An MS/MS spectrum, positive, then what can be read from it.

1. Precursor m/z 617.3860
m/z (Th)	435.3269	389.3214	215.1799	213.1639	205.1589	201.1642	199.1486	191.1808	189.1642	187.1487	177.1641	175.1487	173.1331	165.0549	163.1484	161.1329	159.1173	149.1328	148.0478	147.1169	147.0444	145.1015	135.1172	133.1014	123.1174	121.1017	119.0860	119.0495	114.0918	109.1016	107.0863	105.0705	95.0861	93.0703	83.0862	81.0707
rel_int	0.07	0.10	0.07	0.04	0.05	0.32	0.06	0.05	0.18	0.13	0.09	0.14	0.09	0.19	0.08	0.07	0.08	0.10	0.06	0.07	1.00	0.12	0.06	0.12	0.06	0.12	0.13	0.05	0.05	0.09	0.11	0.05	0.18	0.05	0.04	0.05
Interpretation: Low-mass fragments fit 173.1331 C13H17+, 163.1484 C12H19+, 149.1328 C11H17+, 119.0860 C9H11+, 114.0918 C6H12NO+, 109.1016 C8H13+, 107.0863 C8H11+, 105.0705 C8H9+, 95.0861 C7H11+. Retention time: 5.7 min.

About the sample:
Sample origin: Euphorbiaceae
Mass spectrometer: Q-Exactive Plus
Preparation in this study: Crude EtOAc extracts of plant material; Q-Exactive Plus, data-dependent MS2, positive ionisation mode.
Extract: ethyl acetate
Material: plant crude extract
Method: Q-Exactive Plus, ddMS2, positive mode
Setting: New Caledonia
Data set: New Caledonian Euphorbiaceae part1
Tags: euphorbiaceae, new-caledonia
